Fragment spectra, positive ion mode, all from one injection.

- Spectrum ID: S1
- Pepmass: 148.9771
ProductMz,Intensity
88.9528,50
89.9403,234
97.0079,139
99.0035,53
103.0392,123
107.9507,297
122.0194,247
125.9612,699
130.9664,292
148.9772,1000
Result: Likely inorganic or metal-containing ion. Retention time: 7.0 min.

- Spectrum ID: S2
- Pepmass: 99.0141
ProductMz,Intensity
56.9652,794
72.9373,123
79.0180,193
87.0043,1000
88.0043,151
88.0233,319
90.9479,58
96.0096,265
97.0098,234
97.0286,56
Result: Formula: undetermined. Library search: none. Retention time: 6.0 min.

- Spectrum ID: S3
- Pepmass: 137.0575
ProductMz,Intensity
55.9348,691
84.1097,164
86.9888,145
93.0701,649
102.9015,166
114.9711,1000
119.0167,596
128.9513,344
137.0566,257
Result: The ion is C6H10NaO2+. Another ion of the same compound would help confirm this. Retention time: 6.7 min.

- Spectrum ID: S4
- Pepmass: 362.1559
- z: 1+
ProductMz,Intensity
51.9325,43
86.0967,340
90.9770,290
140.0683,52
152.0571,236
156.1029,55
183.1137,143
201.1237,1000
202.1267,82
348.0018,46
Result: Best ion formula, uncertain: C14H24N3O8+. Retention time: 6.5 min.
Possible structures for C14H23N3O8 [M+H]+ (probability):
Asp-Ile-Asp, CCC(C)C(NC(=O)C(N)CC(=O)O)C(=O)NC(CC(=O)O)C(=O)O: 13%
Asp-Leu-Asp, CC(C)CC(NC(=O)C(N)CC(=O)O)C(=O)NC(CC(=O)O)C(=O)O: 11%
Leu-Asp-Asp, CC(C)CC(N)C(=O)NC(CC(=O)O)C(=O)NC(CC(=O)O)C(=O)O: 10%
Ile-Asp-Asp, CCC(C)C(N)C(=O)NC(CC(=O)O)C(=O)NC(CC(=O)O)C(=O)O: 8%
not listed: 58%
Peak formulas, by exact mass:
86.0967 C5H12N+
156.1029 C8H14NO2+
183.1137 C9H15N2O2+
201.1237 C9H17N2O3+

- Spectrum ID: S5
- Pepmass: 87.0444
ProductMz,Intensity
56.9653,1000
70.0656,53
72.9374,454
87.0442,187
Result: Best ion formula, uncertain: C4H7O2+. May be an in-source fragment. Much of the strong signal is not assigned to this ion. Retention time: 6.5 min.

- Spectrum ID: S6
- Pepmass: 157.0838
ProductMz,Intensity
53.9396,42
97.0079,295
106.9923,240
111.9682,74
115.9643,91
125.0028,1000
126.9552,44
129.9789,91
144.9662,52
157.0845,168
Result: Best ion formula, uncertain: C6H14NaO3+. Another ion of the same compound would help confirm this. Much of the strong signal is not assigned to this ion. Retention time: 7.0 min.

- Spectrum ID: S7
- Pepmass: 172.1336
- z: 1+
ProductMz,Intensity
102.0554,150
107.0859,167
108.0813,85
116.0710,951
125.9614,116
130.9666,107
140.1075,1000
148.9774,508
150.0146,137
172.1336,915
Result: Likely formula C9H17NO2 ([M+H]+, ion C9H18NO2+). Retention time: 7.2 min.
Peak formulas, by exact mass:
102.0554 C4H8NO2+ loss of C5H10
107.0859 C8H11+ loss of CH7NO2
108.0813 C7H10N+ loss of C2H8O2
116.0710 C5H10NO2+ loss of C4H8
140.1075 C8H14NO+ loss of CH4O
172.1336 C9H18NO2+ precursor

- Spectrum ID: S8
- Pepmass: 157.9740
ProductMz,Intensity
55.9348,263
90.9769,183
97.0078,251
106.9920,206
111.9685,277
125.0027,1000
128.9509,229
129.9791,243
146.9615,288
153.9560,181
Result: Likely inorganic or metal-containing ion. Retention time: 5.9 min.

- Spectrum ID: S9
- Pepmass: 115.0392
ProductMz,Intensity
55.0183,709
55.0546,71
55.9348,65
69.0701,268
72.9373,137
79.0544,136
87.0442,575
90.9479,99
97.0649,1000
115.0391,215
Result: The ion is C5H7O3+. Retention time: 6.7 min.

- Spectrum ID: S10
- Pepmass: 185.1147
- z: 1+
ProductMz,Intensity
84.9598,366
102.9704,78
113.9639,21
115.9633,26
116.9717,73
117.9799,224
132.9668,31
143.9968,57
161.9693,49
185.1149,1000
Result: Likely inorganic or metal-containing ion. A better scan would help confirm this. Retention time: 6.8 min.

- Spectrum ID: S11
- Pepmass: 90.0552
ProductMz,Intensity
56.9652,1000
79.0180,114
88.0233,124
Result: Best ion formula, uncertain: C3H8NO2+. Much of the strong signal is not assigned to this ion. Retention time: 5.9 min.

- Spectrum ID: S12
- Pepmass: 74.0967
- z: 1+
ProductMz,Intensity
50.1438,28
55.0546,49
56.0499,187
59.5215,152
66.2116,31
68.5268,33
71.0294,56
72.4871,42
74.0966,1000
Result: Best ion formula, uncertain: C4H12N+. Retention time: 6.9 min.

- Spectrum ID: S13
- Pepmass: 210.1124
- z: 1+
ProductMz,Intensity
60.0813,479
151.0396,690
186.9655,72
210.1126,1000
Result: Likely formula C11H15NO3 ([M+H]+, ion C11H16NO3+). Retention time: 6.9 min.
Possible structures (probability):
6-[[ethyl(methyl)amino]methyl]-1,3-benzodioxol-5-ol, CCN(C)Cc1cc2c(cc1O)OCO2 as [M+H]+: 11%
2-(4-hydroxyphenyl)-2-(propylamino)acetic acid, CCCNC(C(=O)O)c1ccc(O)cc1 as [M+H]+: 5%
[2-(3,4-dihydroxyphenyl)-2-oxoethyl]-trimethylammonium, C[N+](C)(C)CC(=O)c1ccc(O)c(O)c1 as [M]+: 4%
not listed: 80%
Peak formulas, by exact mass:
60.0813 C3H10N+
151.0396 C8H7O3+ loss of C3H9N
210.1126 C11H16NO3+ precursor

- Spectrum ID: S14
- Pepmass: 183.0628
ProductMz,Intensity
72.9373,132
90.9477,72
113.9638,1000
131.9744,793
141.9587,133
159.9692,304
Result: Best ion formula, uncertain: C7H12NaO4+. Much of the strong signal is not assigned to this ion. Retention time: 7.0 min.

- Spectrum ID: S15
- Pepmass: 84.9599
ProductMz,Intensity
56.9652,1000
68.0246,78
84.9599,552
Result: Likely inorganic or metal-containing ion. Retention time: 5.8 min.

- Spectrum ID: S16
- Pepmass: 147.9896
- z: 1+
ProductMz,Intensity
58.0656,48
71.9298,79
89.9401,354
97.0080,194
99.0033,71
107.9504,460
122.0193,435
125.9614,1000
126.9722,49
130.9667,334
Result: Likely inorganic or metal-containing ion. Retention time: 6.8 min.

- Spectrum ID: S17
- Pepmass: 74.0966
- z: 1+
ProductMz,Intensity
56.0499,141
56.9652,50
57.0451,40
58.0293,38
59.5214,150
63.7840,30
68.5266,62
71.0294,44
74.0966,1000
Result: Best ion formula, uncertain: C4H12N+. Retention time: 6.3 min.

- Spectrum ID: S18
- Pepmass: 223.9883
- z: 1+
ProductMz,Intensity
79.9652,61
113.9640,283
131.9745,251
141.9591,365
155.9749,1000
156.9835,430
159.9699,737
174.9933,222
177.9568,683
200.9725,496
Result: Likely inorganic or metal-containing ion. Retention time: 6.1 min.

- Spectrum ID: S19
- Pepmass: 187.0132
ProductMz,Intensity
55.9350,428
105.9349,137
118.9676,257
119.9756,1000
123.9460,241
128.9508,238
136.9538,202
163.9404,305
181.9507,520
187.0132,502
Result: Likely inorganic or metal-containing ion. Retention time: 6.0 min.

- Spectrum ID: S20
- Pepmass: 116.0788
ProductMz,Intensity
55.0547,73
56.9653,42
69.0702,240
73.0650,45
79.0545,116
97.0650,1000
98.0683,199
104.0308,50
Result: Likely formula C6H10O2 ([M+H]+, ion C6H11O2+). What was isolated is the M+1 isotope of that ion. Retention time: 6.7 min.

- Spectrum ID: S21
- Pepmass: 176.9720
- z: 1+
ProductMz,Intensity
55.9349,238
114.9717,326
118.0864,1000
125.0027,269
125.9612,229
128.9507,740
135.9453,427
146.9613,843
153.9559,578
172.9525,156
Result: Likely inorganic or metal-containing ion. Retention time: 6.5 min.

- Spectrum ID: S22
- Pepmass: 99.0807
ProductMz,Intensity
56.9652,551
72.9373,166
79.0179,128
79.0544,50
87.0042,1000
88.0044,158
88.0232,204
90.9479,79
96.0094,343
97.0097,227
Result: Best ion formula, uncertain: C6H11O+. This spectrum alone may not be enough to confirm it. Much of the strong signal is not assigned to this ion. Retention time: 6.6 min.

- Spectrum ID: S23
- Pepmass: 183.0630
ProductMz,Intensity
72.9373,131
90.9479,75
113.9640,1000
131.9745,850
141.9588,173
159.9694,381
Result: Best ion formula, uncertain: C7H12NaO4+. Much of the strong signal is not assigned to this ion. Retention time: 6.2 min.

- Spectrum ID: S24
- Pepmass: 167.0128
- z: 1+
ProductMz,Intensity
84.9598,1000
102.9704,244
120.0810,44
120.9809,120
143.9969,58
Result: Likely inorganic or metal-containing ion. Retention time: 6.8 min.

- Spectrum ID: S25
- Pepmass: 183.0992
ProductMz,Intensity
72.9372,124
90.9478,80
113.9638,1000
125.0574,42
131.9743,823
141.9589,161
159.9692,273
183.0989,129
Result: Likely inorganic or metal-containing ion. Retention time: 6.8 min.

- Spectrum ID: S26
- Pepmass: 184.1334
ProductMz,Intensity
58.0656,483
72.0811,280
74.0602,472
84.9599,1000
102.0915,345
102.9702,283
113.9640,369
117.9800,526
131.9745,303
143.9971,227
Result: The ion is C10H18NO2+. Much of the strong signal is not assigned to this ion. Retention time: 7.2 min.

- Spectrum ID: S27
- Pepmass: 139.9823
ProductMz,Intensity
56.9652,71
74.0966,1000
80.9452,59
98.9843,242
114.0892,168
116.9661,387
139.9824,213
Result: Likely inorganic or metal-containing ion. Retention time: 7.0 min.

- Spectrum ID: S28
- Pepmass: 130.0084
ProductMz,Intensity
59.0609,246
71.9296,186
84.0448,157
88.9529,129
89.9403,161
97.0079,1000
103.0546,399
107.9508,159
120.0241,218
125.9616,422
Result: Formula: undetermined. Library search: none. Retention time: 6.2 min.

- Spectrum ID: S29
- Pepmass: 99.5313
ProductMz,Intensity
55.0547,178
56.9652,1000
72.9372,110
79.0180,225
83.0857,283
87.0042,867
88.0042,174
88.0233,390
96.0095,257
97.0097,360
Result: Formula: undetermined. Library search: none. Retention time: 6.6 min.

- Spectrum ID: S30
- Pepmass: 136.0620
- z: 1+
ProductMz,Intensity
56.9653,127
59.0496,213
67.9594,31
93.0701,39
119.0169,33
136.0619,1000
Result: Formula: undetermined. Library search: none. Retention time: 6.4 min.

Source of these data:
Run type: pooled QC
Method: positive mode, data-dependent MS2, Q Exactive
Data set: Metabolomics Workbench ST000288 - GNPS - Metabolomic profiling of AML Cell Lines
Tags: Metabolomics Workbench, ST000288, In vitro study
